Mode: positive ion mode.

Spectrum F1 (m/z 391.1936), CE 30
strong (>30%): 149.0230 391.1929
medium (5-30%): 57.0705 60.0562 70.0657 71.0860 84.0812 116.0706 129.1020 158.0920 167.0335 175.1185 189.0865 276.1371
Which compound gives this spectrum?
Low-mass fragments fit 149.0230 C8H5O3+, 129.1020 C6H13N2O+, 116.0706 C5H10NO2+, 84.0812 C5H10N+, 71.0860 C5H11+, 70.0657 C4H8N+. Commonly read as 149.0230 (phthalate), 70.0657 (proline immonium), though other structures fit.

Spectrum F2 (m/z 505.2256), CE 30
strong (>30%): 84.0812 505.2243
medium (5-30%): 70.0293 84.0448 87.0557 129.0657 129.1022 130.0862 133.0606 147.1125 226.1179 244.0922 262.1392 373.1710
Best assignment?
Formula candidates: C19H33N6O10+ (score 0.57, explains 93%). If right, neutral C19H32N6O10, [M+H]+. Assuming C19H33N6O10+: fragment formulas: 262.1392 C10H20N3O5+, 244.0922 C9H14N3O5+, 147.1125 C6H15N2O2+, 133.0606 C4H9N2O3+, 130.0862 C6H12NO2+, 129.1022 C6H13N2O+, 129.0657 C5H9N2O2+, 87.0557 C3H7N2O+, 84.0812 C5H10N+, 84.0448 C4H6NO+, 70.0293 C3H4NO+.

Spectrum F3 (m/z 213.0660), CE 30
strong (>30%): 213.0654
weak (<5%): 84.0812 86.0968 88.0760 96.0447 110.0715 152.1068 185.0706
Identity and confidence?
Mass differences fit CO to 185.0706. Low-mass fragments fit 110.0715 C5H8N3+. Commonly read as 110.0715 (histidine immonium), though other structures fit.

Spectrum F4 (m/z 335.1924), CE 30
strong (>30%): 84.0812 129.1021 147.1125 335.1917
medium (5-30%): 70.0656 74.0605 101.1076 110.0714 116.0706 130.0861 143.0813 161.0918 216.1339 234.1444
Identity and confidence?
Tentatively Thr-Ser-Lys, CC(O)C(N)C(=O)NC(CO)C(=O)NC(CCCCN)C(=O)O or a related isomer (C13H26N4O6, [M+H]+). Confidence 0.52.
Ranked candidates for C13H26N4O6 [M+H]+: Thr-Ser-Lys, CC(O)C(N)C(=O)NC(CO)C(=O)NC(CCCCN)C(=O)O 40% | something else 60%
Peak assignments: 70.0656 = C4H8N+ | 74.0605 = C3H8NO+ | 84.0812 = C5H10N+ | 101.1076 = C5H13N2+ | 110.0714 = C5H8N3+ | 116.0706 = C5H10NO2+ | 129.1021 = C6H13N2O+ | 130.0861 = C6H12NO2+ | 143.0813 = C6H11N2O2+ | 147.1125 = C6H15N2O2+ | 161.0918 = C6H13N2O3+ | 216.1339 = C9H18N3O3+ | 234.1444 = C9H20N3O4+ | 335.1917 = precursor

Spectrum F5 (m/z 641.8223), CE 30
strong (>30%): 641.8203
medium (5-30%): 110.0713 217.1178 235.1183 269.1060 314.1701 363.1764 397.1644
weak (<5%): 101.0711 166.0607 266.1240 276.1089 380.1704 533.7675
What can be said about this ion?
Low-mass fragments fit 110.0713 C5H8N3+, 101.0711 C4H9N2O+. Commonly read as 110.0713 (histidine immonium), though other structures fit.

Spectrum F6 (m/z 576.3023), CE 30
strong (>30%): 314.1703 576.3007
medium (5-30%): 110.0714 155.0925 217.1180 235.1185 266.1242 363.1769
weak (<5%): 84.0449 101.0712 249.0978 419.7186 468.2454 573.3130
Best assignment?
Low-mass fragments fit 155.0925 C6H11N4O+, 110.0714 C5H8N3+, 101.0712 C4H9N2O+, 84.0449 C4H6NO+. Commonly read as 110.0714 (histidine immonium), though other structures fit.

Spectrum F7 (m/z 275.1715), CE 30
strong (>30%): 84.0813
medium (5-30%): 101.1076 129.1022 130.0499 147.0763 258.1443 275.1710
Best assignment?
Tentatively Lys-Gln, NCCCCC(N)C(=O)NC(CCC(N)=O)C(=O)O or a related isomer (C11H22N4O4, [M+H]+). Class: Carboxylic acids and derivatives. Confidence 0.60.
Ranked candidates for C11H22N4O4 [M+H]+: Lys-Gln, NCCCCC(N)C(=O)NC(CCC(N)=O)C(=O)O 60% | something else 40%
Peak assignments: 84.0813 = C5H10N+ | 101.1076 = C5H13N2+ | 129.1022 = C6H13N2O+ | 130.0499 = C5H8NO3+ | 147.0763 = C5H11N2O3+ | 258.1443 = C11H20N3O4+ (loss of NH3) | 275.1710 = precursor

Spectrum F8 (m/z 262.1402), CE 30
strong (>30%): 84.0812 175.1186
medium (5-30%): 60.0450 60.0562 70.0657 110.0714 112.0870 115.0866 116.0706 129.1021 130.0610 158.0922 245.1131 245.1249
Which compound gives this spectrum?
Tentatively Alpha-Aspartyl-lysine, NCCCCC(NC(=O)C(N)CC(=O)O)C(=O)O or a related isomer (C10H19N3O5, [M+H]+). Confidence 0.66.
Peak assignments: 60.0450 = C2H6NO+ | 70.0657 = C4H8N+ | 84.0812 = C5H10N+ | 110.0714 = C5H8N3+ | 112.0870 = C5H10N3+ | 115.0866 = C5H11N2O+ | 116.0706 = C5H10NO2+ | 129.1021 = C6H13N2O+ | 130.0610 = C4H8N3O2+ | 158.0922 = C6H12N3O2+ | 245.1131 = C10H17N2O5+ (loss of NH3)

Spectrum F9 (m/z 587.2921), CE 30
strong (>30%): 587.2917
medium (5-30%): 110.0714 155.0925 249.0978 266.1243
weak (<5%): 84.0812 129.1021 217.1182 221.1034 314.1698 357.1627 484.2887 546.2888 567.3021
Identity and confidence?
Low-mass fragments fit 155.0925 C6H11N4O+, 129.1021 C6H13N2O+, 110.0714 C5H8N3+, 84.0812 C5H10N+. Commonly read as 110.0714 (histidine immonium), though other structures fit.

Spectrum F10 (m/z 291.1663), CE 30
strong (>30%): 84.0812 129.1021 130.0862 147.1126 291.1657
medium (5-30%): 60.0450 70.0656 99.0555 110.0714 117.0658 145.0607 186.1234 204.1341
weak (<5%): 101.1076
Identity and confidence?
Tentatively glycylseryllysine, NCCCCC(NC(=O)C(CO)NC(=O)CN)C(=O)O or a related isomer (C11H22N4O5, [M+H]+). Confidence 0.52.
Ranked candidates for C11H22N4O5 [M+H]+: glycylseryllysine, NCCCCC(NC(=O)C(CO)NC(=O)CN)C(=O)O 52% | something else 48%
Peak assignments: 60.0450 = C2H6NO+ | 70.0656 = C4H8N+ | 84.0812 = C5H10N+ | 99.0555 = C4H7N2O+ | 101.1076 = C5H13N2+ | 110.0714 = C5H8N3+ | 117.0658 = C4H9N2O2+ | 129.1021 = C6H13N2O+ | 130.0862 = C6H12NO2+ | 145.0607 = C5H9N2O3+ | 147.1126 = C6H15N2O2+ | 186.1234 = C8H16N3O2+ | 204.1341 = C8H18N3O3+ (loss of C3H5NO2) | 291.1657 = precursor

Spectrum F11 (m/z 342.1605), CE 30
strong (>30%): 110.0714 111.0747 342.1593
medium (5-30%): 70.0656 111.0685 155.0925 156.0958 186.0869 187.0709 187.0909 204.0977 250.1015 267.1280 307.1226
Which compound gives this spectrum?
C13H21N6O5+; most likely C13H20N6O5 as [M+H]+. No structure assigned. Class: Polypeptides. What was isolated is the M+1 isotope of that ion. Confidence 0.92.

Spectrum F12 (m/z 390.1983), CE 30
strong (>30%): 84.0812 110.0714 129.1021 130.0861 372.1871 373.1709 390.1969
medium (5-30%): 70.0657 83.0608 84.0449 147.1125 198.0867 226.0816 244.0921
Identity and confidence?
Best ion formula, uncertain: C15H28N5O7+. Confidence 0.65.
Ranked candidates for C15H27N5O7 [M+H]+: Gln-Asp-Lys, NCCCCC(NC(=O)C(CC(=O)O)NC(=O)C(N)CCC(N)=O)C(=O)O 14% | Asp-Gln-Lys, NCCCCC(NC(=O)C(CCC(N)=O)NC(=O)C(N)CC(=O)O)C(=O)O 9% | Glu-Asn-Lys, NCCCCC(NC(=O)C(CC(N)=O)NC(=O)C(N)CCC(=O)O)C(=O)O 4% | something else 73%
Peak assignments: 70.0657 = C4H8N+ | 83.0608 = C4H7N2+ | 84.0449 = C4H6NO+ | 84.0812 = C5H10N+ | 110.0714 = C5H8N3+ | 129.1021 = C6H13N2O+ | 130.0861 = C6H12NO2+ | 147.1125 = C6H15N2O2+ | 198.0867 = C8H12N3O3+ | 226.0816 = C9H12N3O4+ | 244.0921 = C9H14N3O5+ | 372.1871 = C15H26N5O6+ (loss of H2O) | 390.1969 = precursor

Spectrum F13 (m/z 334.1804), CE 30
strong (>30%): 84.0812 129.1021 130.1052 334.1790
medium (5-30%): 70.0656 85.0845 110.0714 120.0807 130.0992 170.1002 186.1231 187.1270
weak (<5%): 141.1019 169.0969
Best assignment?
C13H25N4O6+; most likely C13H24N4O6 as [M+H]+. No structure assigned. What was isolated is the M+1 isotope of that ion. Confidence 0.92.

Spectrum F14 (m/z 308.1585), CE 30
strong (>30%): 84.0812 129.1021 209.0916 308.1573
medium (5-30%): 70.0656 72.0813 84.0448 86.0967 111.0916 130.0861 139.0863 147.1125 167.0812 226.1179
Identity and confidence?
Best ion formula, uncertain: C13H23N3NaO4+. This spectrum alone may not be enough to confirm it. Confidence 0.57.
Peak assignments: 70.0656 = C4H8N+ | 72.0813 = C4H10N+ | 84.0448 = C4H6NO+ | 84.0812 = C5H10N+ | 86.0967 = C5H12N+ | 111.0916 = C6H11N2+ | 129.1021 = C6H13N2O+ | 130.0861 = C6H12NO2+ | 139.0863 = C7H11N2O+ | 147.1125 = C6H15N2O2+ | 167.0812 = C8H11N2O2+ | 209.0916 = C10H13N2O3+ (loss of C3H10NNaO) | 308.1573 = precursor

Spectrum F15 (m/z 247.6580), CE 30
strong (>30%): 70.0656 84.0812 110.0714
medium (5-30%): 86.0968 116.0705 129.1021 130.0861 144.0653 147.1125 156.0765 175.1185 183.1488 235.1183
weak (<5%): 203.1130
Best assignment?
Unknown.

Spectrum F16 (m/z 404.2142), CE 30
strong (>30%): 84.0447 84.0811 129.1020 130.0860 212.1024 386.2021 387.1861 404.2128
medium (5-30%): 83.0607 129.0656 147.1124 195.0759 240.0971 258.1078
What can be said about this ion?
C16H30N5O7+; most likely C16H29N5O7 as [M+H]+. No structure assigned. Confidence 1.00.
Ranked candidates for C16H29N5O7 [M+H]+: glutaminylglutamyllysine, NCCCCC(NC(=O)C(CCC(=O)O)NC(=O)C(N)CCC(N)=O)C(=O)O 22% | glutamylglutaminyllysine, NCCCCC(NC(=O)C(CCC(N)=O)NC(=O)C(N)CCC(=O)O)C(=O)O 13% | something else 65%
Peak assignments: 83.0607 = C4H7N2+ | 84.0447 = C4H6NO+ | 84.0811 = C5H10N+ | 129.0656 = C5H9N2O2+ | 129.1020 = C6H13N2O+ | 130.0860 = C6H12NO2+ | 147.1124 = C6H15N2O2+ | 195.0759 = C9H11N2O3+ | 212.1024 = C9H14N3O3+ | 258.1078 = C10H16N3O5+ | 404.2128 = precursor

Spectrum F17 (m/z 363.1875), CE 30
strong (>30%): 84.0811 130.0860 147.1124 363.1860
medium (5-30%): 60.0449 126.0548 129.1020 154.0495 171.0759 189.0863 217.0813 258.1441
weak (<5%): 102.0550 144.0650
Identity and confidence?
Tentatively Ser-Glu-Lys, NCCCCC(NC(=O)C(CCC(=O)O)NC(=O)C(N)CO)C(=O)O or a related isomer (C14H26N4O7, [M+H]+). Confidence 0.50.
Ranked candidates for C14H26N4O7 [M+H]+: Ser-Glu-Lys, NCCCCC(NC(=O)C(CCC(=O)O)NC(=O)C(N)CO)C(=O)O 28% | something else 72%
Peak assignments: 60.0449 = C2H6NO+ | 84.0811 = C5H10N+ | 102.0550 = C4H8NO2+ | 126.0548 = C6H8NO2+ | 129.1020 = C6H13N2O+ | 130.0860 = C6H12NO2+ | 144.0650 = C6H10NO3+ | 147.1124 = C6H15N2O2+ | 154.0495 = C7H8NO3+ | 171.0759 = C7H11N2O3+ | 189.0863 = C7H13N2O4+ | 217.0813 = C8H13N2O5+ | 258.1441 = C11H20N3O4+ | 363.1860 = precursor

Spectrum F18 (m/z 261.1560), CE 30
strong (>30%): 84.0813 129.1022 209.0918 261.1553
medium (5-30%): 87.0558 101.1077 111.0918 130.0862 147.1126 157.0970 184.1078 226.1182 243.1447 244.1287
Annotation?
Tentatively Asparaginyl-Lysine, NCCCCC(NC(=O)C(N)CC(N)=O)C(=O)O or a related isomer (C10H20N4O4, [M+H]+). Confidence 0.65.
Ranked candidates for C10H20N4O4 [M+H]+: Asparaginyl-Lysine, NCCCCC(NC(=O)C(N)CC(N)=O)C(=O)O 65% | something else 35%
Peak assignments: 84.0813 = C5H10N+ | 87.0558 = C3H7N2O+ | 101.1077 = C5H13N2+ | 111.0918 = C6H11N2+ | 129.1022 = C6H13N2O+ | 130.0862 = C6H12NO2+ | 147.1126 = C6H15N2O2+ | 157.0970 = C7H13N2O2+ | 184.1078 = C8H14N3O2+ (loss of C2H7NO2) | 226.1182 = C10H16N3O3+ (loss of H2O + NH3) | 243.1447 = C10H19N4O3+ (loss of H2O) | 244.1287 = C10H18N3O4+ (loss of NH3) | 261.1553 = precursor

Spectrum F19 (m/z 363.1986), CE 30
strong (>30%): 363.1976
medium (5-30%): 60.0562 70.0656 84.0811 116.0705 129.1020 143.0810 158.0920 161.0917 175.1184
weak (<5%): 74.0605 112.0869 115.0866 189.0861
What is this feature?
Best ion formula, uncertain: C13H27N6O6+. Confidence 0.66.
Ranked candidates for C13H26N6O6 [M+H]+: Ser-Thr-Arg, CC(O)C(NC(=O)C(N)CO)C(=O)NC(CCCN=C(N)N)C(=O)O 21% | Thr-Ser-Arg, CC(O)C(N)C(=O)NC(CO)C(=O)NC(CCCN=C(N)N)C(=O)O 12% | something else 67%
Peak assignments: 70.0656 = C4H8N+ | 74.0605 = C3H8NO+ | 84.0811 = C5H10N+ | 112.0869 = C5H10N3+ | 115.0866 = C5H11N2O+ | 116.0705 = C5H10NO2+ | 129.1020 = C6H13N2O+ | 143.0810 = C6H11N2O2+ | 158.0920 = C6H12N3O2+ | 161.0917 = C6H13N2O3+ | 175.1184 = C6H15N4O2+ | 363.1976 = precursor

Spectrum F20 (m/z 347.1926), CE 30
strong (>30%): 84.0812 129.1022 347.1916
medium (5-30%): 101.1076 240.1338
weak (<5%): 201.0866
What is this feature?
C14H27N4O6+; most likely C14H26N4O6 as [M+H]+. No structure assigned. Confidence 0.96.
Ranked candidates for C14H26N4O6 [M+H]+: Lys-Glu-Ala, CC(NC(=O)C(CCC(=O)O)NC(=O)C(N)CCCCN)C(=O)O 27% | Glu-Lys-Ala, CC(NC(=O)C(CCCCN)NC(=O)C(N)CCC(=O)O)C(=O)O 6% | something else 67%
Peak assignments: 84.0812 = C5H10N+ | 101.1076 = C5H13N2+ | 129.1022 = C6H13N2O+ | 201.0866 = C8H13N2O4+ | 240.1338 = C11H18N3O3+ | 347.1916 = precursor

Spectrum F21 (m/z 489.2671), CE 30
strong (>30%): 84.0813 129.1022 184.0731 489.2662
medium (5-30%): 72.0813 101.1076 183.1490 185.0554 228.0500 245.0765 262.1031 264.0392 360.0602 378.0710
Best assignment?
Low-mass fragments fit 129.1022 C6H13N2O+, 101.1076 C5H13N2+, 84.0813 C5H10N+. Commonly read as 84.0813 (lysine or pipecolate immonium), though other structures fit.

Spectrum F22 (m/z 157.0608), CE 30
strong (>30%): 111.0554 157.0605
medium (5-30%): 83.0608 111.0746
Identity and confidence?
[M+H]+ of C6H8N2O3, probably O=C(O)C(O)Cc1c[nH]cn1. Class: Azoles. Confidence 0.79.
Ranked candidates for C6H8N2O3 [M+H]+: O=C(O)C(O)Cc1c[nH]cn1 79% | something else 21%
Peak assignments: 83.0608 = C4H7N2+ from *Cc1c[nH]cn1 | 111.0554 = C5H7N2O+ (loss of CH2O2) | 157.0605 = precursor

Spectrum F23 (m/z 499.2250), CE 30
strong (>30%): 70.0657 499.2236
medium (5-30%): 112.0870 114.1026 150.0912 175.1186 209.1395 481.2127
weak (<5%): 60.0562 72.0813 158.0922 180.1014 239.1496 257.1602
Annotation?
Best ion formula, uncertain: C18H35N4O12+. Confidence 0.53.
Ranked candidates for C18H34N4O12 [M+H]+: NC(N)=NCCCC(NCC1(O)OCC(O)C(OC2OC(CO)C(O)C(O)C2O)C1O)C(=O)O 17% | N2-Maltulosylarginine, N=C(N)NCCCC(NCC1(O)OCC(OC2OC(CO)C(O)C(O)C2O)C(O)C1O)C(=O)O 4% | something else 79%
Peak assignments: 70.0657 = C4H8N+ | 72.0813 = C4H10N+ | 112.0870 = C5H10N3+ | 114.1026 = C5H12N3+ | 150.0912 = C9H12NO+ | 158.0922 = C6H12N3O2+ | 175.1186 = C6H15N4O2+ | 180.1014 = C10H14NO2+ | 257.1602 = C11H21N4O3+ | 499.2236 = precursor

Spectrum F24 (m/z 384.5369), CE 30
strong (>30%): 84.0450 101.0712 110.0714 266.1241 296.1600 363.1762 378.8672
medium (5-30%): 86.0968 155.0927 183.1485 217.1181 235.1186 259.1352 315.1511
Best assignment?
Low-mass fragments fit 155.0927 C6H11N4O+, 110.0714 C5H8N3+, 101.0712 C4H9N2O+, 86.0968 C5H12N+. Commonly read as 110.0714 (histidine immonium), 86.0968 (leucine or isoleucine immonium), though other structures fit.

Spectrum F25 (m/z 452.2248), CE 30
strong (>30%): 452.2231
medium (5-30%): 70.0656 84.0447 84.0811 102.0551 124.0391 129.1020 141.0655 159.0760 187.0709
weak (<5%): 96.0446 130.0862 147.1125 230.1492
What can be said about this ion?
Low-mass fragments fit 147.1125 C6H15N2O2+, 130.0862 C6H12NO2+, 129.1020 C6H13N2O+, 124.0391 C6H6NO2+, 102.0551 C4H8NO2+, 96.0446 C5H6NO+, 84.0811 C5H10N+, 84.0447 C4H6NO+, 70.0656 C4H8N+. Commonly read as 84.0811 (lysine or pipecolate immonium), 84.0447 (glutamate or glutamine fragment), 70.0656 (proline immonium), though other structures fit.

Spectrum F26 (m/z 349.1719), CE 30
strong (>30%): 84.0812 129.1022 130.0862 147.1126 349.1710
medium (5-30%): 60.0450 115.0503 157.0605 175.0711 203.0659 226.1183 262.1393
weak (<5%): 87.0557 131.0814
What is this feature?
Tentatively aspartylseryllysine, NCCCCC(NC(=O)C(CO)NC(=O)C(N)CC(=O)O)C(=O)O or a related isomer (C13H24N4O7, [M+H]+). Class: Polypeptides. Confidence 0.52.
Ranked candidates for C13H24N4O7 [M+H]+: Ser-Asp-Lys, NCCCCC(NC(=O)C(CC(=O)O)NC(=O)C(N)CO)C(=O)O 30% | aspartylseryllysine, NCCCCC(NC(=O)C(CO)NC(=O)C(N)CC(=O)O)C(=O)O 5% | something else 65%
Peak assignments: 60.0450 = C2H6NO+ | 84.0812 = C5H10N+ | 87.0557 = C3H7N2O+ | 115.0503 = C4H7N2O2+ | 129.1022 = C6H13N2O+ | 130.0862 = C6H12NO2+ | 131.0814 = C5H11N2O2+ | 147.1126 = C6H15N2O2+ | 157.0605 = C6H9N2O3+ | 175.0711 = C6H11N2O4+ | 203.0659 = C7H11N2O5+ | 226.1183 = C10H16N3O3+ | 262.1393 = C10H20N3O5+ (loss of C3H5NO2) | 349.1710 = precursor

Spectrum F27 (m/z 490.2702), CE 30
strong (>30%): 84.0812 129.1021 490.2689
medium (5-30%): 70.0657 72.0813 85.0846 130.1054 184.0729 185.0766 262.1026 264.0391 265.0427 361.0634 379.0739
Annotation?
Low-mass fragments fit 129.1021 C6H13N2O+, 84.0812 C5H10N+, 72.0813 C4H10N+, 70.0657 C4H8N+. Commonly read as 84.0812 (lysine or pipecolate immonium), though other structures fit.

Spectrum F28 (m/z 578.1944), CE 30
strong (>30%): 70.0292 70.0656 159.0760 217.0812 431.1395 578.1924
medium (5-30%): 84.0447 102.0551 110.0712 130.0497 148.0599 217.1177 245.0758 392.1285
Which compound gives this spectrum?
Best ion formula, uncertain: C21H32N5O14+. Confidence 0.57.
Ranked candidates for C21H31N5O14 [M+H]+: NC(CC(=O)O)C(=O)NCC(=O)NC(CCC(=O)O)C(=O)NC(CCC(=O)O)C(=O)NC(CCC(=O)O)C(=O)O 17% | CC(O)C(=O)NC(CC(N)=O)C(=O)NC(CC(=O)O)C(=O)NC(CCC(=O)O)C(=O)NC(CCC(=O)O)C(=O)O (in silico) 5% | NC(CCC(=O)O)C(=O)NC(CC(=O)O)C(=O)NCC(=O)NC(CCC(=O)O)C(=O)NC(CCC(=O)O)C(=O)O (in silico) 3% | something else 75%
Peak assignments: 70.0292 = C3H4NO+ | 70.0656 = C4H8N+ | 84.0447 = C4H6NO+ | 102.0551 = C4H8NO2+ | 110.0712 = C5H8N3+ | 130.0497 = C5H8NO3+ | 148.0599 = C5H10NO4+ | 159.0760 = C6H11N2O3+ | 217.0812 = C8H13N2O5+ | 217.1177 = C9H17N2O4+ | 245.0758 = C7H11N5O5+• | 431.1395 = C15H27O14+ | 578.1924 = precursor

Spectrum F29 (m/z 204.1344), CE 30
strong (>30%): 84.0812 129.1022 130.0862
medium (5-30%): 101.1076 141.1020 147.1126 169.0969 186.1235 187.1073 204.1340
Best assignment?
Tentatively GK dipeptide, NCCCCC(NC(=O)CN)C(=O)O or a related isomer (C8H17N3O3, [M+H]+). Confidence 0.52.
Ranked candidates for C8H17N3O3 [M+H]+: GK dipeptide, NCCCCC(NC(=O)CN)C(=O)O 52% | lysylglycine, NCCCCC(N)C(=O)NCC(=O)O 10% | something else 38%
Peak assignments: 84.0812 = C5H10N+ | 101.1076 = C5H13N2+ | 129.1022 = C6H13N2O+ (loss of C2H5NO2) | 130.0862 = C6H12NO2+ (loss of C2H6N2O) | 141.1020 = C7H13N2O+ (loss of CH5NO2) | 147.1126 = C6H15N2O2+ (loss of C2H3NO) | 169.0969 = C8H13N2O2+ (loss of H2O + NH3) | 186.1235 = C8H16N3O2+ (loss of H2O) | 187.1073 = C8H15N2O3+ (loss of NH3) | 204.1340 = precursor
